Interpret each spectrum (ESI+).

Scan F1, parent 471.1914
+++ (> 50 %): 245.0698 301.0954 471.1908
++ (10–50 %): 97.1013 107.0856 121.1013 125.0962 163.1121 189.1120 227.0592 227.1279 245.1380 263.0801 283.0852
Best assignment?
Small ions: 163.1121 C11H15O+, 107.0856 C8H11+, 97.1013 C7H13+. Ranked ion formulas (unconfirmed): C20H31N4O7S+ (score 0.08, explains 100%). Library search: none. Eluted at 4.0 min.

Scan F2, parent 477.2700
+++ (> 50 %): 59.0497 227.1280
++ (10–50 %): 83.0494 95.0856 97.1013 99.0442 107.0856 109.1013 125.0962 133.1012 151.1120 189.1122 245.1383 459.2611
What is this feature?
Best ion formula, uncertain: C23H41O10+. This ion alone may not settle the call. Eluted at 3.9 min.
Peak formulas, by exact mass: 459.2611: C23H39O9+ (H2O lost) | 245.1383: C12H21O5+ | 227.1280: C12H19O4+ | 189.1122: C9H17O4+ | 151.1120: C10H15O+ | 109.1013: C8H13+ | 107.0856: C8H11+ | 99.0442: C5H7O2+ | 97.1013: C7H13+ | 95.0856: C7H11+ | 83.0494: C5H7O+ | 59.0497: C3H7O+

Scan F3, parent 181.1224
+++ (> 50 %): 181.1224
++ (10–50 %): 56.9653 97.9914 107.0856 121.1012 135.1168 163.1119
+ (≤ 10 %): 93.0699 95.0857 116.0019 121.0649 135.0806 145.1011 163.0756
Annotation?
Tentatively Dihydroactinidiolide, CC1(C)CCCC2(C)OC(=O)C=C12 (C11H16O2, [M+H]+). Eluted at 3.8 min.
Structure candidates for C11H16O2 [M+H]+, most likely first: Dihydroactinidiolide, CC1(C)CCCC2(C)OC(=O)C=C12, p=0.53 | 6,6,8-trimethyl-2-oxabicyclo[3.3.1]non-7-en-3-one, CC1=CC(C)(C)C2CC(=O)OC1C2, p=0.03 | 5-(but-3-en-1-yl)-3-propylfuran-2(5H)-one, C=CCCC1C=C(CCC)C(=O)O1, p=0.03 | something else, p=0.41
Peak formulas, by exact mass: 181.1224: precursor | 163.1119: C11H15O+ (H2O lost) | 145.1011: C11H13+ (2 H2O lost) | 135.1168: C10H15+ (CH2O2 lost) | 135.0806: C9H11O+ (C2H6O lost) | 121.0649: C8H9O+ (C3H8O lost) | 107.0856: C8H11+ (C3H6O2 lost) | 95.0857: C7H11+ (C4H6O2 lost) | 93.0699: C7H9+ (C4H8O2 lost)

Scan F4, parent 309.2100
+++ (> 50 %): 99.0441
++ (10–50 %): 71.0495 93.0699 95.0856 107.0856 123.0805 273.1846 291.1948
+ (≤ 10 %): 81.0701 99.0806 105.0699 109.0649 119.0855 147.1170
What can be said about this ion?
Small ions: 147.1170 C11H15+, 119.0855 C9H11+, 109.0649 C7H9O+, 107.0856 C8H11+, 105.0699 C8H9+, 99.0806 C6H11O+, 99.0441 C5H7O2+, 95.0856 C7H11+, 93.0699 C7H9+, 81.0701 C6H9+, 71.0495 C4H7O+. No confident formula. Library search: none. Eluted at 3.9 min.

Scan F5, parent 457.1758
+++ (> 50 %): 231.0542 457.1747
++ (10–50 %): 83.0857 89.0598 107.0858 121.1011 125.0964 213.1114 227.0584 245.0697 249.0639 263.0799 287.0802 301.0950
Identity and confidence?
Best ion formula, uncertain: C22H26ClN6O3+. This ion alone may not settle the call. Eluted at 3.8 min.
Peak formulas, by exact mass: 457.1747: precursor | 301.0950: C11H16ClN5O3+• | 287.0802: C13H12ClN6+ (C9H14O3 lost) | 263.0799: C11H12ClN6+ (C11H14O3 lost) | 249.0639: C10H10ClN6+ | 245.0697: C10H14ClN2O3+ | 227.0584: C10H12ClN2O2+ | 213.1114: C6H18ClN4O2+ | 107.0858: C8H11+ | 83.0857: C6H11+

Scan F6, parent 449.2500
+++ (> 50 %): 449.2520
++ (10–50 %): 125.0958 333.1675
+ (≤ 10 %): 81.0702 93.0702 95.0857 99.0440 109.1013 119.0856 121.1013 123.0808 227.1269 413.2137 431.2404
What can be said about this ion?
Precursor loses H2O to 431.2404. Ranked ion formulas (unconfirmed): C20H37N2O9+ (score 0.59, explains 91%). If right, neutral C20H36N2O9, [M+H]+. If C20H37N2O9+: main product ions: 431.2404 C20H35N2O8+, 333.1675 C14H25N2O7+, 227.1269 C12H19O4+, 119.0856 C9H11+, 109.1013 C8H13+, 99.0440 C5H7O2+, 95.0857 C7H11+, 93.0702 C7H9+, 81.0702 C6H9+. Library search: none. Eluted at 3.9 min.

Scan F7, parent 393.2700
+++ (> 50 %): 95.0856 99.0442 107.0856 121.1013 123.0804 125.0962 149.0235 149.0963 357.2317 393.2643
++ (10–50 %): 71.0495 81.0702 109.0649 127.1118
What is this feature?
Ranked ion formulas (unconfirmed): C17H37N4O6+ (score 0.61, explains 95%). If right, neutral C17H36N4O6, [M+H]+. If C17H37N4O6+: assigned ions: 149.0963 C10H13O+, 149.0235 C8H5O3+, 127.1118 C8H15O+, 109.0649 C7H9O+, 107.0856 C8H11+, 99.0442 C5H7O2+, 95.0856 C7H11+, 81.0702 C6H9+, 71.0495 C4H7O+. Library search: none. Eluted at 3.8 min.

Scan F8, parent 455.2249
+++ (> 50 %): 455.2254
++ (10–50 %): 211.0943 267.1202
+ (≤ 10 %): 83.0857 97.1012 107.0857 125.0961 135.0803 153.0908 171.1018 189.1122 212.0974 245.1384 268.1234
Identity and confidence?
Best ion formula, uncertain: C21H36NaO9+. Eluted at 3.9 min.
Peak formulas, by exact mass: 455.2254: precursor | 267.1202: C12H20NaO5+ (C9H16O4 lost) | 245.1384: C12H21O5+ | 211.0943: C9H16NaO4+ | 189.1122: C9H17O4+ | 171.1018: C9H15O3+ | 153.0908: C9H13O2+ | 135.0803: C9H11O+ | 107.0857: C8H11+ | 97.1012: C7H13+ | 83.0857: C6H11+

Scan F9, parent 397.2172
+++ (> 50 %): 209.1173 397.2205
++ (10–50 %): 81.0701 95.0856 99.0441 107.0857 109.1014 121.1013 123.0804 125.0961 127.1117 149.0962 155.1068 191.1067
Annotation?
Small ions: 155.1068 C9H15O2+, 149.0962 C10H13O+, 109.1014 C8H13+, 107.0857 C8H11+, 99.0441 C5H7O2+, 95.0856 C7H11+, 81.0701 C6H9+. Ranked ion formulas (unconfirmed): C16H33N2O9+ (score 0.17, explains 100%). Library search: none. Eluted at 3.8 min.

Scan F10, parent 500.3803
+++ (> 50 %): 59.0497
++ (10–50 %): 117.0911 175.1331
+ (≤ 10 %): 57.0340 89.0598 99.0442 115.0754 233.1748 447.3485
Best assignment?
Likely PPG (8), CC(O)COC(C)COC(C)COC(C)COC(C)COC(C)COC(C)COC(C)CO (C24H50O9, [M+NH4]+). Likely class: Organooxygen compounds. Eluted at 3.9 min.
Structure candidates for C24H50O9 [M+NH4]+, most likely first: PPG (8), CC(O)COC(C)COC(C)COC(C)COC(C)COC(C)COC(C)COC(C)CO, p=0.72 | CC(O)COC(C)COC(C)COC(C)COCC(C)OCC(C)OCC(C)OCC(C)O, p=0.06 | something else, p=0.22
Peak formulas, by exact mass: 233.1748: C12H25O4+ | 175.1331: C9H19O3+ | 117.0911: C6H13O2+ | 115.0754: C6H11O2+ | 59.0497: C3H7O+ | 57.0340: C3H5O+

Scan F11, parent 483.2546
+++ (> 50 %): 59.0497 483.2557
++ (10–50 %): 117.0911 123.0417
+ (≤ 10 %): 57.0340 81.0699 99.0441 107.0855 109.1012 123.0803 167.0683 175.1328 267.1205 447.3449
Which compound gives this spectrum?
Small ions: 117.0911 C6H13O2+, 109.1012 C8H13+, 107.0855 C8H11+, 99.0441 C5H7O2+, 81.0699 C6H9+, 59.0497 C3H7O+, 57.0340 C3H5O+. No confident formula. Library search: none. Eluted at 3.8 min.

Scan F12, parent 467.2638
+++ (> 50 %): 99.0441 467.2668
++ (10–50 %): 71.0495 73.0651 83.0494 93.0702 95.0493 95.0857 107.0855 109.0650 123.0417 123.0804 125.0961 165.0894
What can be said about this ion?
Best ion formula, uncertain: C25H39O8+. This ion alone may not settle the call. Eluted at 3.9 min.
Peak formulas, by exact mass: 467.2668: precursor | 109.0650: C7H9O+ | 107.0855: C8H11+ | 99.0441: C5H7O2+ | 95.0857: C7H11+ | 95.0493: C6H7O+ | 93.0702: C7H9+ | 83.0494: C5H7O+ | 73.0651: C4H9O+ | 71.0495: C4H7O+

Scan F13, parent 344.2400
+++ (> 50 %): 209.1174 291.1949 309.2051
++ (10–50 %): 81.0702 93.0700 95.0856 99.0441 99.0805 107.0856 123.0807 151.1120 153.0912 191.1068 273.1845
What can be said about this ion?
Best ion formula, uncertain: C16H35NNaO5+. This ion alone may not settle the call. Eluted at 3.8 min.
Peak formulas, by exact mass: 153.0912: C9H13O2+ (C7H22NNaO3 lost) | 151.1120: C10H15O+ (C6H20NNaO4 lost) | 107.0856: C8H11+ | 99.0805: C6H11O+ | 99.0441: C5H7O2+ | 95.0856: C7H11+ | 93.0700: C7H9+ | 81.0702: C6H9+

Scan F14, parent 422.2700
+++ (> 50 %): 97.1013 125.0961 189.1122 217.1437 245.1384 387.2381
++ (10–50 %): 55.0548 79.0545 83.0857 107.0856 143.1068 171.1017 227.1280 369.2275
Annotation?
Small ions: 143.1068 C8H15O2+, 107.0856 C8H11+, 97.1013 C7H13+, 83.0857 C6H11+, 79.0545 C6H7+, 55.0548 C4H7+. No confident formula. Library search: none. Eluted at 3.7 min.

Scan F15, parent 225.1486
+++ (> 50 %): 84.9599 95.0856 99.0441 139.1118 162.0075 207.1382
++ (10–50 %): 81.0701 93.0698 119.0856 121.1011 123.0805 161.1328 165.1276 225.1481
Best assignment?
Ion C13H21O3+, likely [M+H]+ of C13H20O3; structure open. Eluted at 3.9 min.
Peak formulas, by exact mass: 225.1481: precursor | 207.1382: C13H19O2+ (H2O lost) | 165.1276: C11H17O+ (C2H4O2 lost) | 161.1328: C12H17+ (CH2O2 + H2O lost) | 139.1118: C9H15O+ (C4H6O2 lost) | 119.0856: C9H11+ (C4H10O3 lost) | 99.0441: C5H7O2+ (C8H14O lost) | 95.0856: C7H11+ (C6H10O3 lost) | 93.0698: C7H9+ (C6H12O3 lost) | 81.0701: C6H9+ (C7H12O3 lost)

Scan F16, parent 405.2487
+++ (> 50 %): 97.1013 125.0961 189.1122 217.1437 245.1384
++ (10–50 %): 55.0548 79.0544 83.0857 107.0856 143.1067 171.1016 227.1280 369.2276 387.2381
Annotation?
Best ion formula, uncertain: C20H37O8+. Eluted at 3.8 min.
Peak formulas, by exact mass: 387.2381: C20H35O7+ (H2O lost) | 369.2276: C20H33O6+ (2 H2O lost) | 245.1384: C12H21O5+ (C8H16O3 lost) | 227.1280: C12H19O4+ (C8H18O4 lost) | 217.1437: C11H21O4+ (C9H16O4 lost) | 189.1122: C9H17O4+ | 171.1016: C9H15O3+ | 143.1067: C8H15O2+ | 107.0856: C8H11+ | 97.1013: C7H13+ | 83.0857: C6H11+ | 79.0544: C6H7+ | 55.0548: C4H7+

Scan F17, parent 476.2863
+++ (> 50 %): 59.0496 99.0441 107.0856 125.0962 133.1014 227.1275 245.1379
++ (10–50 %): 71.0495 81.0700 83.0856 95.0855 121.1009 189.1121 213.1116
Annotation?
Ion C23H42NO9+, likely [M+NH4]+ of C23H38O9; structure open. Eluted at 3.8 min.
Peak formulas, by exact mass: 245.1379: C12H21O5+ | 227.1275: C12H19O4+ | 213.1116: C11H17O4+ | 189.1121: C9H17O4+ | 107.0856: C8H11+ | 99.0441: C5H7O2+ | 95.0855: C7H11+ | 83.0856: C6H11+ | 81.0700: C6H9+ | 71.0495: C4H7O+ | 59.0496: C3H7O+

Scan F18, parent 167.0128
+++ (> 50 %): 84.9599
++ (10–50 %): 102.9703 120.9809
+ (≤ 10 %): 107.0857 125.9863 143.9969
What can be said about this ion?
Reads as inorganic or metal-containing ion. Eluted at 3.8 min.

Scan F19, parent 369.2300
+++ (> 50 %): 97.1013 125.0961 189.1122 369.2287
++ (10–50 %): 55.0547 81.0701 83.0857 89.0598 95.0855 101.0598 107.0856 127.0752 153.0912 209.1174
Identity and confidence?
Small ions: 107.0856 C8H11+, 101.0598 C5H9O2+, 97.1013 C7H13+, 95.0855 C7H11+, 89.0598 C4H9O2+, 83.0857 C6H11+, 81.0701 C6H9+, 55.0547 C4H7+. Possible markers: 89.0598 (polyethylene glycol unit). No confident formula. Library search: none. Eluted at 3.7 min.

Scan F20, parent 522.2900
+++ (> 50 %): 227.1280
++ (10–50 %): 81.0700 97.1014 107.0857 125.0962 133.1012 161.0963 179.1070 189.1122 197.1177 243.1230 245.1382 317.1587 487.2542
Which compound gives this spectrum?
Best ion formula, uncertain: C24H44NO11+. Eluted at 3.8 min.
Peak formulas, by exact mass: 487.2542: C24H39O10+ (H2O + NH3 lost) | 317.1587: C15H25O7+ | 245.1382: C12H21O5+ | 243.1230: C12H19O5+ | 227.1280: C12H19O4+ | 197.1177: C11H17O3+ | 189.1122: C9H17O4+ | 179.1070: C11H15O2+ | 161.0963: C11H13O+ | 107.0857: C8H11+ | 97.1014: C7H13+ | 81.0700: C6H9+

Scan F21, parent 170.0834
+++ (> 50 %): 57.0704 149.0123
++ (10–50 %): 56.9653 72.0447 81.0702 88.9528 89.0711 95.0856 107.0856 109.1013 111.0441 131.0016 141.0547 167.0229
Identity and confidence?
Small ions: 107.0856 C8H11+, 81.0702 C6H9+, 72.0447 C3H6NO+, 57.0704 C4H9+. No confident formula. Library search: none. Eluted at 3.9 min.

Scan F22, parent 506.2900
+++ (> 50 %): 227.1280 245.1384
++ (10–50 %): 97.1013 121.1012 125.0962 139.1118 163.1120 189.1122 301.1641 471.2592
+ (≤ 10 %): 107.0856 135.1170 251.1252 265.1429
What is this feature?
Small ions: 163.1120 C11H15O+, 139.1118 C9H15O+, 135.1170 C10H15+, 107.0856 C8H11+, 97.1013 C7H13+. No confident formula. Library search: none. Eluted at 3.9 min.

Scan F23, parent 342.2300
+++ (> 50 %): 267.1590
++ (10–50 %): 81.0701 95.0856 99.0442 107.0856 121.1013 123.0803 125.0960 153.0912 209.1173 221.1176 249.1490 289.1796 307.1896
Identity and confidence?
Small ions: 107.0856 C8H11+, 99.0442 C5H7O2+, 95.0856 C7H11+, 81.0701 C6H9+. No confident formula. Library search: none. Eluted at 3.9 min.

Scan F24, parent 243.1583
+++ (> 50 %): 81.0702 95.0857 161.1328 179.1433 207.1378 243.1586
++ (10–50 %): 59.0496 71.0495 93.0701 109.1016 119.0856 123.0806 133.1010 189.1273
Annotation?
Ion C13H23O4+, likely [M+H]+ of C13H22O4; structure open. Likely class: Fatty Acyls. Eluted at 3.9 min.
Peak formulas, by exact mass: 243.1586: precursor | 207.1378: C13H19O2+ (2 H2O lost) | 189.1273: C13H17O+ (3 H2O lost) | 179.1433: C12H19O+ (CH2O2 + H2O lost) | 161.1328: C12H17+ (CH6O4 lost) | 119.0856: C9H11+ (C4H12O4 lost) | 109.1016: C8H13+ (C5H10O4 lost) | 95.0857: C7H11+ (C6H12O4 lost) | 93.0701: C7H9+ (C6H14O4 lost) | 81.0702: C6H9+ (C7H14O4 lost) | 71.0495: C4H7O+ (C9H16O3 lost) | 59.0496: C3H7O+ (C10H16O3 lost)

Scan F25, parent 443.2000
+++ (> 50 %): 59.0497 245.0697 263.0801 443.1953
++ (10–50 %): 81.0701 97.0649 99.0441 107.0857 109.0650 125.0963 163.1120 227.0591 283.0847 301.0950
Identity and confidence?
Small ions: 163.1120 C11H15O+, 109.0650 C7H9O+, 107.0857 C8H11+, 99.0441 C5H7O2+, 97.0649 C6H9O+, 81.0701 C6H9+, 59.0497 C3H7O+. No confident formula. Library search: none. Eluted at 3.8 min.

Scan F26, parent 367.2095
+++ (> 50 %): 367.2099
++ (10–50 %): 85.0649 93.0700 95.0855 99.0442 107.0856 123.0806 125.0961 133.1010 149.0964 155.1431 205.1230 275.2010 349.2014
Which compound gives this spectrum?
Best ion formula, uncertain: C20H31O6+. This scan alone may not settle the call. Eluted at 3.9 min.
Peak formulas, by exact mass: 367.2099: precursor | 349.2014: C20H29O5+ (H2O lost) | 275.2010: C18H27O2+ (C2H4O4 lost) | 205.1230: C13H17O2+ (C7H14O4 lost) | 155.1431: C10H19O+ | 149.0964: C10H13O+ | 107.0856: C8H11+ | 99.0442: C5H7O2+ | 95.0855: C7H11+ | 93.0700: C7H9+ | 85.0649: C5H9O+

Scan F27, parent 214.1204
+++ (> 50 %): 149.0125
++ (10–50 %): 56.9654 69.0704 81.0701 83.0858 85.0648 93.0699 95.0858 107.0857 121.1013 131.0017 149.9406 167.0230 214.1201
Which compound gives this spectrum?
Small ions: 107.0857 C8H11+, 95.0858 C7H11+, 93.0699 C7H9+, 85.0648 C5H9O+, 83.0858 C6H11+, 81.0701 C6H9+, 69.0704 C5H9+. No confident formula. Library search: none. Eluted at 3.9 min.

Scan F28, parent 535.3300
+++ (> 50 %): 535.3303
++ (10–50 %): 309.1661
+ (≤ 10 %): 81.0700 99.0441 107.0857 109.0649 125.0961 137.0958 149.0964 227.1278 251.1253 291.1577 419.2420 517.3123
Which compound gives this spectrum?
Small ions: 149.0964 C10H13O+, 109.0649 C7H9O+, 107.0857 C8H11+, 99.0441 C5H7O2+, 81.0700 C6H9+. No confident formula. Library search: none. Eluted at 3.9 min.

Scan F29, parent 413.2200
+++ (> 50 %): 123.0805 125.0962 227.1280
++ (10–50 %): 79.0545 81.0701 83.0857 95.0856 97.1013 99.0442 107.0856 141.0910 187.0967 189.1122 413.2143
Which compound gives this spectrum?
Small ions: 107.0856 C8H11+, 99.0442 C5H7O2+, 97.1013 C7H13+, 95.0856 C7H11+, 83.0857 C6H11+, 81.0701 C6H9+, 79.0545 C6H7+. No confident formula. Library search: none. Eluted at 3.8 min.

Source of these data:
Organism: Homo sapiens
MS platform: Q Exactive
Study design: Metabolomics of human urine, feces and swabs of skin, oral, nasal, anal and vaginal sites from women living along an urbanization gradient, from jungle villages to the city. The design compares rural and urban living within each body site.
Extract: ethanol-water (9:1)
Method: C18 positive ESI, Q Exactive
Clinical group: healthy
Material: nasal cavity
Study: Amerindians UrbanizationGradient
Repository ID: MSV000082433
